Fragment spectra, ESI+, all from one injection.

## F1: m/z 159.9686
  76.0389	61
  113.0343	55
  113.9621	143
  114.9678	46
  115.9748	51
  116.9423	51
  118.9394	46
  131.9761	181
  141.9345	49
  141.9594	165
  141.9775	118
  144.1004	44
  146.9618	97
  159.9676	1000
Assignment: Reads as inorganic or metal-containing ion. This scan alone may not settle the call. Elutes at 2.2 min.

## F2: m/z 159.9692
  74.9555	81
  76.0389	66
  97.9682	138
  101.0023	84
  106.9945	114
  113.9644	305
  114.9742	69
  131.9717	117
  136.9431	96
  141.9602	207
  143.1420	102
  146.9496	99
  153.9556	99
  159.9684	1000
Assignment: Reads as inorganic or metal-containing ion. This scan alone may not settle the call. Elutes at 2.2 min.

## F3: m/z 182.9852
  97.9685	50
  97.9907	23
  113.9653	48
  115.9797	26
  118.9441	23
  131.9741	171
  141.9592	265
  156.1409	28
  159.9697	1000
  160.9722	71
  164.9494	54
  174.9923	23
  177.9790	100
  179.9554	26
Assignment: Reads as inorganic or metal-containing ion. Elutes at 2.2 min.

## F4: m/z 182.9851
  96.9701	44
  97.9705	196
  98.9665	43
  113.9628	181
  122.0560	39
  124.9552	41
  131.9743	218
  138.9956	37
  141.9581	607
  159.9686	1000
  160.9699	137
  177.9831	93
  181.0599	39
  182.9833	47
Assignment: Reads as inorganic or metal-containing ion. Elutes at 2.2 min.

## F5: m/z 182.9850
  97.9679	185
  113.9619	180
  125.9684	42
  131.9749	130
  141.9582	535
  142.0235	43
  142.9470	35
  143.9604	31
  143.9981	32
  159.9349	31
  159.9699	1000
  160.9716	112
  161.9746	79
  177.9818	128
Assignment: Reads as inorganic or metal-containing ion. Elutes at 2.3 min.

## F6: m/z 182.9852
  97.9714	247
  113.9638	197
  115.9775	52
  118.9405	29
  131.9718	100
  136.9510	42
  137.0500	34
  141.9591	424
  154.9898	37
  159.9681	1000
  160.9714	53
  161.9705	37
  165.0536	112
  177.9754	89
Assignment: Reads as inorganic or metal-containing ion. Elutes at 2.3 min.

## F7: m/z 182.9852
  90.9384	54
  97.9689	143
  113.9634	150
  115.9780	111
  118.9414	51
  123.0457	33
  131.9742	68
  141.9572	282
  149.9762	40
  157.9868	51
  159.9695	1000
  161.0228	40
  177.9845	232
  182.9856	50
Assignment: Reads as inorganic or metal-containing ion. Elutes at 2.3 min.

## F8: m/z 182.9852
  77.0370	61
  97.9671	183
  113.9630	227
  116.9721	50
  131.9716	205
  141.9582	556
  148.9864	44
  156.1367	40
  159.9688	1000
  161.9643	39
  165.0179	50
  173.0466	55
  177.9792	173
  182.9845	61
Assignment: Reads as inorganic or metal-containing ion. Elutes at 2.4 min.

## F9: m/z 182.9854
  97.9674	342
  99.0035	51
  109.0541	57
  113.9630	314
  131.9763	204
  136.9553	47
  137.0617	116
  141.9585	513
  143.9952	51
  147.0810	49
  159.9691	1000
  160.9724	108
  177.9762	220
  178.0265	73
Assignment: Reads as inorganic or metal-containing ion. Elutes at 2.4 min.

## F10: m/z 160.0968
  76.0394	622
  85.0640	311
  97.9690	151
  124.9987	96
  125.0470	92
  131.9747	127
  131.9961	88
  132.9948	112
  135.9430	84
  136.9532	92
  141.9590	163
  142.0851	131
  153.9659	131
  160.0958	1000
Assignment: Ion formula C7H14NO3+; adduct and structure open. This scan alone may not settle the call. Elutes at 2.4 min.

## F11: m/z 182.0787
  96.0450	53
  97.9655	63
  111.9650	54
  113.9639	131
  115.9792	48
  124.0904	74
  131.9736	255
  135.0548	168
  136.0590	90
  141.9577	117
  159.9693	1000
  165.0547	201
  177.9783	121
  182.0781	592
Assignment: Ion formula C7H13NNaO3+; adduct and structure open. Another ion of the same compound would help confirm this. Some main peaks are unassigned, so the spectrum may be mixed. Elutes at 2.5 min.

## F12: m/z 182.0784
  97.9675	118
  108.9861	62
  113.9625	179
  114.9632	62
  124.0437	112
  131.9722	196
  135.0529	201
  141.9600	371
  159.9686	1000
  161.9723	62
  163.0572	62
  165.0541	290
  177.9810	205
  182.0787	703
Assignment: Ion formula C7H13NNaO3+; adduct and structure open. Another ion of the same compound would help confirm this. Some main peaks are unassigned, so the spectrum may be mixed. Elutes at 2.5 min.

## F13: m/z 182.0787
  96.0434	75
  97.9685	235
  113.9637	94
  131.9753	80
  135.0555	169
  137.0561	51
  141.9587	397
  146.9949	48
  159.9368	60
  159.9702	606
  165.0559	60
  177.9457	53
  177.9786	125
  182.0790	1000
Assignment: Ion formula C7H13NNaO3+; adduct and structure open. Another ion of the same compound would help confirm this. Some main peaks are unassigned, so the spectrum may be mixed. Elutes at 2.6 min.

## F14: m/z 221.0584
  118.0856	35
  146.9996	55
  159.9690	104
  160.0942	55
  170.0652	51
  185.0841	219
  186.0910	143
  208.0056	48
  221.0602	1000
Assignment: Ion formula probably C10H10ClN4+. Elutes at 2.7 min.
Peak assignments: 185.0841 C10H9N4+ loss of HCl | 221.0602 C10H10ClN4+ precursor

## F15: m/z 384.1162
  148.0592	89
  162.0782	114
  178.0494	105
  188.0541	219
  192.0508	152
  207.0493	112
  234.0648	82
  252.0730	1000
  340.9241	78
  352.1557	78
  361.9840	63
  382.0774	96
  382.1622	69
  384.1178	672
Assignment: Tentatively S-N6-succinyladenosine, O=C(O)CC(Nc1ncnc2c1ncn2C1OC(CO)C(O)C1O)C(=O)O (C14H17N5O8, [M+H]+). Class: Purine nucleosides. Elutes at 2.7 min.
Peak assignments: 162.0782 C7H8N5+ | 178.0494 C9H8NO3+ | 252.0730 C9H10N5O4+ | 384.1178 C14H18N5O8+ precursor
Candidates for C14H17N5O8 [M+H]+, with the chance of each: S-N6-succinyladenosine, O=C(O)CC(Nc1ncnc2c1ncn2C1OC(CO)C(O)C1O)C(=O)O (54%) | not listed (46%)

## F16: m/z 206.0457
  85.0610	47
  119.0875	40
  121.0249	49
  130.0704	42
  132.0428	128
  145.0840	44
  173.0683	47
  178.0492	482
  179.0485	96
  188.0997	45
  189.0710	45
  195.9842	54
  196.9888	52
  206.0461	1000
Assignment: C10H8NO4+; most likely C10H7NO4 as [M+H]+. No structure assigned. Elutes at 2.8 min.
Peak assignments: 178.0492 C9H8NO3+ loss of CO | 206.0461 C10H8NO4+ precursor
Candidates for C10H7NO4 [M+H]+, with the chance of each: xanthurenic acid, O=C(O)c1cc(O)c2cccc(O)c2n1 (44%) | 6-hydroxykynurenic acid, O=C(O)c1cc(=O)c2cc(O)ccc2[nH]1 (6%) | 6,8-dihydroxyisoquinoline-3-carboxylic acid, O=C(O)c1cc2cc(O)cc(O)c2cn1 (3%) | not listed (47%)

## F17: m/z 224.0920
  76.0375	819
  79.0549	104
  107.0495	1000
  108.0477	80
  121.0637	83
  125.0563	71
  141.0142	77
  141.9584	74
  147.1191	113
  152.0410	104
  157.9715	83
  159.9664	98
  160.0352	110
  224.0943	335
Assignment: Ion formula C11H14NO4+; adduct and structure open. Elutes at 2.8 min.

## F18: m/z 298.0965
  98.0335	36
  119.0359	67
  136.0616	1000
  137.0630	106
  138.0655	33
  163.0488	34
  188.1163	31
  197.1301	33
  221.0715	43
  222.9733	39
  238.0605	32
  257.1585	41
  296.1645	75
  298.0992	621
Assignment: Tentatively 5'-methylthioadenosine, CSCC1OC(n2cnc3c(N)ncnc32)C(O)C1O or a related isomer (C11H15N5O3S, [M+H]+). Elutes at 2.8 min.
Peak assignments: 119.0359 C5H3N4+ | 136.0616 C5H6N5+ | 221.0715 C6H13N4O3S+ loss of C5H3N | 298.0992 C11H16N5O3S+ precursor
Candidates for C11H15N5O3S [M+H]+, with the chance of each: 5'-methylthioadenosine, CSCC1OC(n2cnc3c(N)ncnc32)C(O)C1O (34%) | not listed (66%)

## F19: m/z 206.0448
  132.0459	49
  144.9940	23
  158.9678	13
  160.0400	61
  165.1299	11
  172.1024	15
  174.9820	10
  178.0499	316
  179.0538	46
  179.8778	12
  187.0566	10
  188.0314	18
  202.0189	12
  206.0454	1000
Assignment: C10H8NO4+; most likely C10H7NO4 as [M+H]+. No structure assigned. This scan alone may not settle the call. Elutes at 2.8 min.
Peak assignments: 132.0459 C8H6NO+ loss of C2H2O3 | 160.0400 C9H6NO2+ loss of CH2O2 | 178.0499 C9H8NO3+ loss of CO | 206.0454 C10H8NO4+ precursor
Candidates for C10H7NO4 [M+H]+, with the chance of each: xanthurenic acid, O=C(O)c1cc(O)c2cccc(O)c2n1 (47%) | 6-hydroxykynurenic acid, O=C(O)c1cc(=O)c2cc(O)ccc2[nH]1 (4%) | not listed (49%)

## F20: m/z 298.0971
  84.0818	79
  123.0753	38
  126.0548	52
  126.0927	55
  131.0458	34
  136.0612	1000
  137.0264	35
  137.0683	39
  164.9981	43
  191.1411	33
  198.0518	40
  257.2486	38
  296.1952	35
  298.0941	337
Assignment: Likely 5'-methylthioadenosine, CSCC1OC(n2cnc3c(N)ncnc32)C(O)C1O or a close isomer (C11H15N5O3S, [M+H]+). Elutes at 2.8 min.
Peak assignments: 84.0818 C5H10N+ | 126.0548 C6H8NO2+ | 126.0927 C7H12NO+ | 136.0612 C5H6N5+ | 298.0941 C11H16N5O3S+ precursor
Candidates for C11H15N5O3S [M+H]+, with the chance of each: 5'-methylthioadenosine, CSCC1OC(n2cnc3c(N)ncnc32)C(O)C1O (45%) | CC1(n2cnc3c(N)ncnc32)OC(CO)C(O)C1S (4%) | not listed (51%)

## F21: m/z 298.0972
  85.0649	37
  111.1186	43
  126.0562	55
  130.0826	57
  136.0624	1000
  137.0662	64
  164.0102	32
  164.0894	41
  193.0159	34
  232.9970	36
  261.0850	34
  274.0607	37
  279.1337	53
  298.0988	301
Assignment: Ion formula probably C11H16N5O3S+. Elutes at 2.8 min.
Peak assignments: 126.0562 C6H8NO2+ | 136.0624 C5H6N5+ | 298.0988 C11H16N5O3S+ precursor
Candidates for C11H15N5O3S [M+H]+, with the chance of each: 5'-methylthioadenosine, CSCC1OC(n2cnc3c(N)ncnc32)C(O)C1O (9%) | CSC1C(O)C(CO)OC1n1cnc2c(N)ncnc21 (6%) | CC1(n2cnc3c(N)ncnc32)OC(CO)C(O)C1S (5%) | not listed (80%)

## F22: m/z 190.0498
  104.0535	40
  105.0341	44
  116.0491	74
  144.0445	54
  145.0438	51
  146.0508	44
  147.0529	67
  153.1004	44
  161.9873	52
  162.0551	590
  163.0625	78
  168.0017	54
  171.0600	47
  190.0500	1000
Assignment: [M+H]+ of C10H7NO3, probably Kynurenic acid, O=C(O)c1cc(=O)c2ccccc2[nH]1. This scan alone may not settle the call. Elutes at 2.9 min.
Peak assignments: 105.0341 C7H5O+ loss of C3H3NO2 | 116.0491 C8H6N+ loss of C2H2O3 | 144.0445 C9H6NO+ loss of CH2O2 | 162.0551 C9H8NO2+ loss of CO | 190.0500 C10H8NO3+ precursor
Candidates for C10H7NO3 [M+H]+, with the chance of each: Kynurenic acid, O=C(O)c1cc(=O)c2ccccc2[nH]1 (72%) | not listed (28%)

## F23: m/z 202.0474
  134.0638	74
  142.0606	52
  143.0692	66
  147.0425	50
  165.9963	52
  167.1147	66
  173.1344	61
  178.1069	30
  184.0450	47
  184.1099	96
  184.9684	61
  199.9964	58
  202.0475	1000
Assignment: Ion formula probably C9H9NNaO3+. Another ion of the same compound would help confirm this. Elutes at 2.9 min.

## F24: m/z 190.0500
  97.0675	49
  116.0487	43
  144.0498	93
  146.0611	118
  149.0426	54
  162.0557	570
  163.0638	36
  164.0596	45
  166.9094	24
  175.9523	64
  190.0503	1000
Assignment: [M+H]+ of C10H7NO3, probably Kynurenic acid, O=C(O)c1cc(=O)c2ccccc2[nH]1. This scan alone may not settle the call. Elutes at 2.9 min.
Peak assignments: 116.0487 C8H6N+ loss of C2H2O3 | 146.0611 C9H8NO+ loss of CO2 | 162.0557 C9H8NO2+ loss of CO | 190.0503 C10H8NO3+ precursor
Candidates for C10H7NO3 [M+H]+, with the chance of each: Kynurenic acid, O=C(O)c1cc(=O)c2ccccc2[nH]1 (72%) | not listed (28%)

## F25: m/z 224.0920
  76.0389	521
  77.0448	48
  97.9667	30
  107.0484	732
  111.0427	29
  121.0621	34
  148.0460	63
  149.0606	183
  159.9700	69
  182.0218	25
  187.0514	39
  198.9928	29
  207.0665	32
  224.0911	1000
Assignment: C11H14NO4+; most likely C11H13NO4 as [M+H]+. No structure assigned. This scan alone may not settle the call. Elutes at 2.9 min.
Peak assignments: 76.0389 C2H6NO2+ | 107.0484 C7H7O+ | 149.0606 C9H9O2+ loss of C2H5NO2 | 207.0665 C11H11O4+ loss of NH3 | 224.0911 C11H14NO4+ precursor
Candidates for C11H13NO4 [M+H]+, with the chance of each: 2-[3-(4-hydroxyphenyl)propanoylamino]acetic acid, O=C(O)CNC(=O)CCc1ccc(O)cc1 (37%) | not listed (63%)

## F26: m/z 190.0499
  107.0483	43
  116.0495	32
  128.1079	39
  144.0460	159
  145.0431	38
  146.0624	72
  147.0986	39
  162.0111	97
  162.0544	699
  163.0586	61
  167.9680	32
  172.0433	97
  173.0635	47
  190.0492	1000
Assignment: [M+H]+ of C10H7NO3, probably Kynurenic acid, O=C(O)c1cc(=O)c2ccccc2[nH]1. This scan alone may not settle the call. Elutes at 2.9 min.
Peak assignments: 107.0483 C7H7O+ loss of C3HNO2 | 116.0495 C8H6N+ loss of C2H2O3 | 144.0460 C9H6NO+ loss of CH2O2 | 162.0544 C9H8NO2+ loss of CO | 190.0492 C10H8NO3+ precursor
Candidates for C10H7NO3 [M+H]+, with the chance of each: Kynurenic acid, O=C(O)c1cc(=O)c2ccccc2[nH]1 (72%) | not listed (28%)

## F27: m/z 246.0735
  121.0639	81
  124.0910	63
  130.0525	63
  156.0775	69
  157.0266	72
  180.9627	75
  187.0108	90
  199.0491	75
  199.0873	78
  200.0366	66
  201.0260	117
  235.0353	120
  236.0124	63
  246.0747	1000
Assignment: Ion formula probably C11H13NNaO4+. Another ion of the same compound would help confirm this. Elutes at 2.9 min.

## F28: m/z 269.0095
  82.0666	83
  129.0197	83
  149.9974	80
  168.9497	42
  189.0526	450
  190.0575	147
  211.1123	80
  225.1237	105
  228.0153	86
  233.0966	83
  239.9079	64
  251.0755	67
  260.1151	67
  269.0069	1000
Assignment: Losses from the precursor: SO3 to 189.0526. Elutes at 3.0 min.

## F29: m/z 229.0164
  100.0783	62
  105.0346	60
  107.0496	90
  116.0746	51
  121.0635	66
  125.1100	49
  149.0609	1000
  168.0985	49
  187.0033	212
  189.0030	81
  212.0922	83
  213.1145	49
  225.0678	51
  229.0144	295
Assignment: Formula candidates: C9H9O5S+, score 0.17. Losses from the precursor: SO3 to 149.0609. Elutes at 3.0 min.

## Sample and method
Species: Mus musculus
Mass spectrometer: Bruker impact HD (Q-TOF)
Material: urine
Time: embryonic day 17.5
Title: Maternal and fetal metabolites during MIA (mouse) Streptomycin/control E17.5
